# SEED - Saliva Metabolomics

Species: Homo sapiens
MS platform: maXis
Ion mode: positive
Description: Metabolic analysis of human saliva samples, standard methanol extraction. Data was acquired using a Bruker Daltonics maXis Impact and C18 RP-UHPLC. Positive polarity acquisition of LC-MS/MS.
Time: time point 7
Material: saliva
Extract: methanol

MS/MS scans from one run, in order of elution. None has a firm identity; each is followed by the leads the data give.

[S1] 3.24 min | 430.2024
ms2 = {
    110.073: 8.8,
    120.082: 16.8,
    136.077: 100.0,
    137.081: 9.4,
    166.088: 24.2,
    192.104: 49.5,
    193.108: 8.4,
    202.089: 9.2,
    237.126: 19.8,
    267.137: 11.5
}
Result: Tentatively Tyr-Thr-Phe, CC(O)C(NC(=O)C(N)Cc1ccc(O)cc1)C(=O)NC(Cc1ccccc1)C(=O)O or a related isomer (C22H27N3O6, [M+H]+). Class: Carboxylic acids and derivatives. This scan alone may not settle the call.
Peak formulas, by exact mass: 110.073 C5H8N3+; 120.082 C8H10N+; 136.077 C8H10NO+; 166.088 C9H12NO2+; 192.104 C11H14NO2+
Chance of each structure for C22H27N3O6 [M+H]+: Tyr-Thr-Phe, CC(O)C(NC(=O)C(N)Cc1ccc(O)cc1)C(=O)NC(Cc1ccccc1)C(=O)O 0.63; not listed 0.37

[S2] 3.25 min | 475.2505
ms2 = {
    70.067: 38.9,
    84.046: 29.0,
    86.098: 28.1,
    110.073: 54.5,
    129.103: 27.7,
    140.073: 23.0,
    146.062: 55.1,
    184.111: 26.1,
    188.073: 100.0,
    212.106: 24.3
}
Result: Low-mass fragments fit 140.073 C7H10NO2+, 86.098 C5H12N+, 84.046 C4H6NO+, 70.067 C4H8N+.

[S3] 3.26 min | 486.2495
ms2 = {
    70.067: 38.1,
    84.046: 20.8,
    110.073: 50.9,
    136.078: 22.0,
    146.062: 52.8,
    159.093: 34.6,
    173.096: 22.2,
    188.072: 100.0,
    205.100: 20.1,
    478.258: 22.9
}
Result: Low-mass fragments fit 84.046 C4H6NO+, 70.067 C4H8N+.

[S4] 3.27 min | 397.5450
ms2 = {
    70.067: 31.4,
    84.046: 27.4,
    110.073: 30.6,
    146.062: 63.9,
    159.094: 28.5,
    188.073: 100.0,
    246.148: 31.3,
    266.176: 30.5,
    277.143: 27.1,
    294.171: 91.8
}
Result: Low-mass fragments fit 84.046 C4H6NO+, 70.067 C4H8N+.

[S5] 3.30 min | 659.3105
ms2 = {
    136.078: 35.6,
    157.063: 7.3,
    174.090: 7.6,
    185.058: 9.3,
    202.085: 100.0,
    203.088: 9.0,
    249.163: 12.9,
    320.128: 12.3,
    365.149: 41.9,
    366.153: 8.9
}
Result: Ion C31H43N6O10+, likely [M+H]+ of C31H42N6O10; structure open. This scan alone may not settle the call.
Peak formulas, by exact mass: 136.078 C8H10NO+; 157.063 C6H9N2O3+

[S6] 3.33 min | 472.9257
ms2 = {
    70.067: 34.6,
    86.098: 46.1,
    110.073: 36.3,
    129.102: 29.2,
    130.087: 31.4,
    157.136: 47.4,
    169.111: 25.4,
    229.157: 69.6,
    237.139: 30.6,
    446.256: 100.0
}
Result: Low-mass fragments fit 157.136 C8H17N2O+, 86.098 C5H12N+, 70.067 C4H8N+.

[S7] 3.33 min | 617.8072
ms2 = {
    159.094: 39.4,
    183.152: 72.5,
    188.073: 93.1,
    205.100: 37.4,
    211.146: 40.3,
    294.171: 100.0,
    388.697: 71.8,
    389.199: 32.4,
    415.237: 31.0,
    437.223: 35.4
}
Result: No annotation.

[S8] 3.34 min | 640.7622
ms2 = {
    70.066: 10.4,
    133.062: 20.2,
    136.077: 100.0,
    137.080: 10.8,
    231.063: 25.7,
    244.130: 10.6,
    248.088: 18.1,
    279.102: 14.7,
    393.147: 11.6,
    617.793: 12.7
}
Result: Low-mass fragments fit 70.066 C4H8N+.

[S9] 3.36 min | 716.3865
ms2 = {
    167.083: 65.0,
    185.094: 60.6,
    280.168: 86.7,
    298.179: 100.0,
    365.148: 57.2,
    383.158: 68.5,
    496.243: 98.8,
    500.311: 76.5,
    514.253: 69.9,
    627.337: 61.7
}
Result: Ion C31H54N7O12+, likely [M+H]+ of C31H53N7O12; structure open.
Peak formulas, by exact mass: 167.083 C8H11N2O2+; 185.094 C8H13N2O3+; 627.337 C28H47N6O10+

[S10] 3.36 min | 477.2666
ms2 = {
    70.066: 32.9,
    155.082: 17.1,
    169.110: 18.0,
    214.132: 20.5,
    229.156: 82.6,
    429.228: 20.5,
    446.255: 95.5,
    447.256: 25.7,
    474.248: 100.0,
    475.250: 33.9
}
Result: Low-mass fragments fit 70.066 C4H8N+.

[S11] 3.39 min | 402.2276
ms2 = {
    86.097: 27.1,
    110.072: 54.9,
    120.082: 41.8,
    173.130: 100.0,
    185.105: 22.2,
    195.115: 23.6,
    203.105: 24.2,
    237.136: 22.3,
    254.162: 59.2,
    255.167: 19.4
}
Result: Low-mass fragments fit 86.097 C5H12N+.

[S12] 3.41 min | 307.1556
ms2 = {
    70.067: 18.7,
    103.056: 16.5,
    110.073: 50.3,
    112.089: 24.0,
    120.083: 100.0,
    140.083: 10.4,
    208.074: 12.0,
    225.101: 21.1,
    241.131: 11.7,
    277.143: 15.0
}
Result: Losses from the precursor: CH2O to 277.143. Low-mass fragments fit 70.067 C4H8N+.

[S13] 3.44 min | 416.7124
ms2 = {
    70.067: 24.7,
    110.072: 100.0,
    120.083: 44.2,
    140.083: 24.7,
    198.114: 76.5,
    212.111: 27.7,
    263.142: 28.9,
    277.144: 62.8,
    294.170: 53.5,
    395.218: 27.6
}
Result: Low-mass fragments fit 70.067 C4H8N+.

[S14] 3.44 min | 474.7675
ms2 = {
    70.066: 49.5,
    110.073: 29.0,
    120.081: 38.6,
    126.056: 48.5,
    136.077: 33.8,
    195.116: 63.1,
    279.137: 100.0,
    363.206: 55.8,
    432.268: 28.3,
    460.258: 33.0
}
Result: Low-mass fragments fit 70.066 C4H8N+.

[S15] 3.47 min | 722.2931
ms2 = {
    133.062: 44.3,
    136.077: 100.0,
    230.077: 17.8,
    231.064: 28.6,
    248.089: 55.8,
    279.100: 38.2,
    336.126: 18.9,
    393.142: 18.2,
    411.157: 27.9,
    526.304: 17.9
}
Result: Not annotated.

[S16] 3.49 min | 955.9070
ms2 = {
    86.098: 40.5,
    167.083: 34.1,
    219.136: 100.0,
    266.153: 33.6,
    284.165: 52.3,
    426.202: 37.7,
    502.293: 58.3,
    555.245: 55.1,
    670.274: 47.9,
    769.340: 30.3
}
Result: Low-mass fragments fit 86.098 C5H12N+.

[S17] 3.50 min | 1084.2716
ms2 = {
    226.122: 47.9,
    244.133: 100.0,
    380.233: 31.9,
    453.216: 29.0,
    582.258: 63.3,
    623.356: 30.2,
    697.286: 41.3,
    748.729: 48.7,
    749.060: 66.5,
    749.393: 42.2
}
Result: No annotation.

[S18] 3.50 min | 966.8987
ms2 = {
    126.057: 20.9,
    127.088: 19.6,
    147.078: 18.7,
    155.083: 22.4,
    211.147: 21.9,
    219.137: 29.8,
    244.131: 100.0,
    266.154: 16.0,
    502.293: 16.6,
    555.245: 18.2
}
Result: No annotation.

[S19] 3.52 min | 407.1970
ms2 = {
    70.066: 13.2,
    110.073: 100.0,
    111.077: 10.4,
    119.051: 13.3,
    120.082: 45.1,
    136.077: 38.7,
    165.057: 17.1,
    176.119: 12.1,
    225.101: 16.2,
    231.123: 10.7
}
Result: Low-mass fragments fit 120.082 C8H10N+, 70.066 C4H8N+.

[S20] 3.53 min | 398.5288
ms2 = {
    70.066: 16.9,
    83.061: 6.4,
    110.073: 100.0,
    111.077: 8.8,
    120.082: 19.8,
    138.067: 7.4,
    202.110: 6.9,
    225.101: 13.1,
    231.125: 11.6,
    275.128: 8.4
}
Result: Low-mass fragments fit 120.082 C8H10N+, 83.061 C4H7N2+, 70.066 C4H8N+.

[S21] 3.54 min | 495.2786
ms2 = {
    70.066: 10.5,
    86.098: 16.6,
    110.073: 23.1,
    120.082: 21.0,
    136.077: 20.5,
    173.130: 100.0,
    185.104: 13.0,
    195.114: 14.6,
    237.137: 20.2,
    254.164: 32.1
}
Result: Low-mass fragments fit 86.098 C5H12N+, 70.066 C4H8N+.

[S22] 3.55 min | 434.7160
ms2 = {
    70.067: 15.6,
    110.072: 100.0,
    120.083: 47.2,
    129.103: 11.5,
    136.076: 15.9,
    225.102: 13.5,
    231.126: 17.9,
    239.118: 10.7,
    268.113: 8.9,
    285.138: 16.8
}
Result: Low-mass fragments fit 70.067 C4H8N+.

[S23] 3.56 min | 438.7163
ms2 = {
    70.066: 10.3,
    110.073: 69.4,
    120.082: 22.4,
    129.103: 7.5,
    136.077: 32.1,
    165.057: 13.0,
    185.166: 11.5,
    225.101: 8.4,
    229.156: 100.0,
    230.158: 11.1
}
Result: Low-mass fragments fit 70.066 C4H8N+.

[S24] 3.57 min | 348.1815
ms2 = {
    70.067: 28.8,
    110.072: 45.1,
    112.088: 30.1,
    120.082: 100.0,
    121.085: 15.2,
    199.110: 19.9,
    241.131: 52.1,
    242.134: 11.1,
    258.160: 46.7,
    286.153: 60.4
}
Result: Ion formula probably C14H26N3O7+. The call may need more than this one scan.
Peak formulas, by exact mass: 70.067 C4H8N+; 110.072 C5H8N3+; 112.088 C5H10N3+; 120.082 C8H10N+; 199.110 C9H15N2O3+

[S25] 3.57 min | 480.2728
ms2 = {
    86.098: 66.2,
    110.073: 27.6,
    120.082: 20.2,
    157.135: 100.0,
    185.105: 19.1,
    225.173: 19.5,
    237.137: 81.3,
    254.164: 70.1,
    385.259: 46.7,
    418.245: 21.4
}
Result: Low-mass fragments fit 86.098 C5H12N+.

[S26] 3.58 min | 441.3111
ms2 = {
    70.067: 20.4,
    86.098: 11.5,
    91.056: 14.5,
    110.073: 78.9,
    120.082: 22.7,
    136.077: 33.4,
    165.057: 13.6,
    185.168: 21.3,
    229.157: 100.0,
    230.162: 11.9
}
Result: Ion C22H41N4O5+, likely [M+H]+ of C22H40N4O5; structure open. This scan alone may not settle the call.
Peak formulas, by exact mass: 70.067 C4H8N+; 86.098 C5H12N+; 91.056 C7H7+; 110.073 C5H8N3+; 120.082 C8H10N+; 136.077 C8H10NO+

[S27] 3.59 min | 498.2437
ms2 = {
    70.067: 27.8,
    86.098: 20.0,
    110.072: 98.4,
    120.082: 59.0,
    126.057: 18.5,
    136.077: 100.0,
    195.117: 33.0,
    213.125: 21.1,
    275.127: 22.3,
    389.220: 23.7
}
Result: Low-mass fragments fit 126.057 C6H8NO2+, 120.082 C8H10N+, 86.098 C5H12N+, 70.067 C4H8N+.

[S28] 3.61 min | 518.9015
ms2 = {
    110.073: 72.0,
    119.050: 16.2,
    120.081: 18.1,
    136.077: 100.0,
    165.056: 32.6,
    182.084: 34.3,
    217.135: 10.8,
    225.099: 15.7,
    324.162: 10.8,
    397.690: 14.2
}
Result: Unassigned.

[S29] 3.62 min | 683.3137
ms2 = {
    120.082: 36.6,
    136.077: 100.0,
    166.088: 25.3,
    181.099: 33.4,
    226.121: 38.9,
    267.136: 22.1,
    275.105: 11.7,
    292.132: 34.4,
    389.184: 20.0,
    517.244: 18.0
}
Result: Low-mass fragments fit 120.082 C8H10N+.

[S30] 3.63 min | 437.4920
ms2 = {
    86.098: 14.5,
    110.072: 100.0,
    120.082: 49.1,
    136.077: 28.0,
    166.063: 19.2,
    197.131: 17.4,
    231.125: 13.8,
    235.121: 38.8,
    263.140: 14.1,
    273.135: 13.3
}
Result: Low-mass fragments fit 86.098 C5H12N+.

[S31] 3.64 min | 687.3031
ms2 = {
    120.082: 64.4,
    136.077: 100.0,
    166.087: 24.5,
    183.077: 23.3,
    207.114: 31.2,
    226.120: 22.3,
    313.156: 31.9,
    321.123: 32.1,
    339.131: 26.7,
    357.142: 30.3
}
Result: Ion formula probably C32H43N6O11+. This ion alone may not settle the call.
Peak formulas, by exact mass: 120.082 C8H10N+; 136.077 C8H10NO+; 166.087 C9H12NO2+; 183.077 C8H11N2O3+; 207.114 C11H15N2O2+; 226.120 C10H16N3O3+; 313.156 C18H21N2O3+

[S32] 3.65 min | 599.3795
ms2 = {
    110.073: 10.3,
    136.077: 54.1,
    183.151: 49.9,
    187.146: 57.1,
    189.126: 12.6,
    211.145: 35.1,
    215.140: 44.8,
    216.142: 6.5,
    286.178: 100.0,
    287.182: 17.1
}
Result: Ion C28H51N6O8+, likely [M+H]+ of C28H50N6O8; structure open.
Peak formulas, by exact mass: 110.073 C5H8N3+; 136.077 C8H10NO+; 183.151 C10H19N2O+; 187.146 C9H19N2O2+; 189.126 C8H17N2O3+; 211.145 C11H19N2O2+; 215.140 C10H19N2O3+; 286.178 C13H24N3O4+

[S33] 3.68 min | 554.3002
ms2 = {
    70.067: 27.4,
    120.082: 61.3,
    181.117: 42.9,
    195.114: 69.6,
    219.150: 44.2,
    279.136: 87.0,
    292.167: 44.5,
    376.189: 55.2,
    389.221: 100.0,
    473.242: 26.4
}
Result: Low-mass fragments fit 120.082 C8H10N+, 70.067 C4H8N+.

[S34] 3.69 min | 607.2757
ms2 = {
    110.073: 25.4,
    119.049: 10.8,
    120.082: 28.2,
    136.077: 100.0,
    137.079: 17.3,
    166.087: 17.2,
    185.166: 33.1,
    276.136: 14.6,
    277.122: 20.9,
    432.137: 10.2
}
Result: Low-mass fragments fit 120.082 C8H10N+.
